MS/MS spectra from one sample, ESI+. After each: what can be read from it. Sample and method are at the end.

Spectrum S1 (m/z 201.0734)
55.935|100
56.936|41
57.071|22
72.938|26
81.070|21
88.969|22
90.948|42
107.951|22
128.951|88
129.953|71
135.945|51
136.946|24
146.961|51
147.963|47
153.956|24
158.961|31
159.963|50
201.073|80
Likely inorganic or metal-containing ion. Estimated probability 0.80. Retention time: 4.5 min.

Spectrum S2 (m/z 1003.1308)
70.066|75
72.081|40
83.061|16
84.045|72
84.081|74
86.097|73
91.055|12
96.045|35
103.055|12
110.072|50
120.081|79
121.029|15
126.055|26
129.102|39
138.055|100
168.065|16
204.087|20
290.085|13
Small ions: 120.081 C8H10N+, 84.081 C5H10N+, 70.066 C4H8N+. Commonly read as 120.081 (phenylalanine immonium), 84.081 (lysine or pipecolate immonium), 70.066 (proline immonium), though other structures fit. No formula scored well. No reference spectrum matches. Retention time: 5.2 min.

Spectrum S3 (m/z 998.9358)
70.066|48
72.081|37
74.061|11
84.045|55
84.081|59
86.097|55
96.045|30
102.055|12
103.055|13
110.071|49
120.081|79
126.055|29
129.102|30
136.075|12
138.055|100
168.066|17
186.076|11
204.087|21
Small ions: 120.081 C8H10N+, 86.097 C5H12N+, 84.081 C5H10N+. Commonly read as 120.081 (phenylalanine immonium), 86.097 (leucine or isoleucine immonium), 84.081 (lysine or pipecolate immonium), though other structures fit. No formula scored well. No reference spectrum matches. Retention time: 5.1 min.

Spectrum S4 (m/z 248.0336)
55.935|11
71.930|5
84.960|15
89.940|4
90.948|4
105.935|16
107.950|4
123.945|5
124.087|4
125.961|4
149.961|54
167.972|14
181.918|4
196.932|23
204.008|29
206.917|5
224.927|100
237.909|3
Likely inorganic or metal-containing ion. Estimated probability 0.80. Retention time: 2.4 min.

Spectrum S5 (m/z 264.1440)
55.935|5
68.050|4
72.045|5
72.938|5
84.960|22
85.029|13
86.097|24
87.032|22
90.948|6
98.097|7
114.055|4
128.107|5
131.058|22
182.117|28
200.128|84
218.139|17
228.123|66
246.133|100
Neutral losses: H2O to 246.133, 2 H2O to 228.123, CH2O2 to 218.139, CH2O2 + H2O to 200.128. Ion C11H22NO6+, likely [M+H]+ of C11H21NO6; structure open. Class: Carboxylic acids and derivatives. Estimated probability 0.95. Retention time: 0.6 min.
Candidates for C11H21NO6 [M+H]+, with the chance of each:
  0.42 CC(C)CC(NCC(=O)C(O)C(O)CO)C(=O)O
  0.06 CC(C)CC(NCC1(O)OCC(O)C1O)C(=O)O (in silico)
  0.04 CCC(C)C(NCC(=O)C(O)C(O)CO)C(=O)O
  0.48 other

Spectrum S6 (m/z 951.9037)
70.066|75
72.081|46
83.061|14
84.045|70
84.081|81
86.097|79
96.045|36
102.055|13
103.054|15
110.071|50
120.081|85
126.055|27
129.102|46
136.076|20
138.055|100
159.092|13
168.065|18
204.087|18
Small ions: 120.081 C8H10N+, 86.097 C5H12N+, 84.081 C5H10N+. Commonly read as 120.081 (phenylalanine immonium), 86.097 (leucine or isoleucine immonium), 84.081 (lysine or pipecolate immonium), though other structures fit. No formula scored well. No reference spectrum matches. Retention time: 5.1 min.

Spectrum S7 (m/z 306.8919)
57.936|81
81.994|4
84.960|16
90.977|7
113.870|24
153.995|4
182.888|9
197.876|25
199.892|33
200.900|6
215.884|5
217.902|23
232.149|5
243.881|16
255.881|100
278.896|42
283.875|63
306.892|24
Likely inorganic or metal-containing ion. Estimated probability 0.80. Retention time: 6.5 min.

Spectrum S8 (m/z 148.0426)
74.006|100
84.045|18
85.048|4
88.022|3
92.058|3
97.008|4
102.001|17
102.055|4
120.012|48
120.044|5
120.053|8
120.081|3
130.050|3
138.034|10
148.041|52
Neutral losses: C2H4 to 120.012, C2H6O to 102.001. Small ions: 84.045 C4H6NO+. Commonly read as 84.045 (glutamate or glutamine fragment), though other structures fit. Tentative formulas, best first: C5H10NO2S+ (score 0.93, explains 57%). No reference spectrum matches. Retention time: 0.5 min.

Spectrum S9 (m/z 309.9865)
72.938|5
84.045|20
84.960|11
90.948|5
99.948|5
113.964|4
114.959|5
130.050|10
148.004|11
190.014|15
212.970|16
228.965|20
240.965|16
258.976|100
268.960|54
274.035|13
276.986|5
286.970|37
Likely inorganic or metal-containing ion. Estimated probability 0.65. Retention time: 0.5 min.

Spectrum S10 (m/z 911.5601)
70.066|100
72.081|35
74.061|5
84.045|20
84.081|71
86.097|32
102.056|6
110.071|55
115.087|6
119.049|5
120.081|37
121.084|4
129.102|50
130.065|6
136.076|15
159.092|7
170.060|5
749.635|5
Small ions: 110.071 C5H8N3+, 84.081 C5H10N+, 70.066 C4H8N+. Commonly read as 110.071 (histidine immonium), 84.081 (lysine or pipecolate immonium), 70.066 (proline immonium), though other structures fit. No formula scored well. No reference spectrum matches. Retention time: 4.6 min.

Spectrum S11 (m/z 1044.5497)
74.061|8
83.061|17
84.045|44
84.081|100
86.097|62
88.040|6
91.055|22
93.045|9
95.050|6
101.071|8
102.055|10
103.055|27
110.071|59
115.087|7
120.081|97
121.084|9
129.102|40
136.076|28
Small ions: 120.081 C8H10N+, 86.097 C5H12N+, 84.081 C5H10N+. Commonly read as 120.081 (phenylalanine immonium), 86.097 (leucine or isoleucine immonium), 84.081 (lysine or pipecolate immonium), though other structures fit. No formula scored well. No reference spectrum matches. Retention time: 4.6 min.

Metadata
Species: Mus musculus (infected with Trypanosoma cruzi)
Instrument: Q Exactive
Sample: treatment: carnitine; latitude and longitude as deposited: 35.19 N, 97.44 W; material: blood plasma; health: chronic Chagas disease; method: polar C18, positive mode, Q Exactive; extract: methanol (100%)
Title: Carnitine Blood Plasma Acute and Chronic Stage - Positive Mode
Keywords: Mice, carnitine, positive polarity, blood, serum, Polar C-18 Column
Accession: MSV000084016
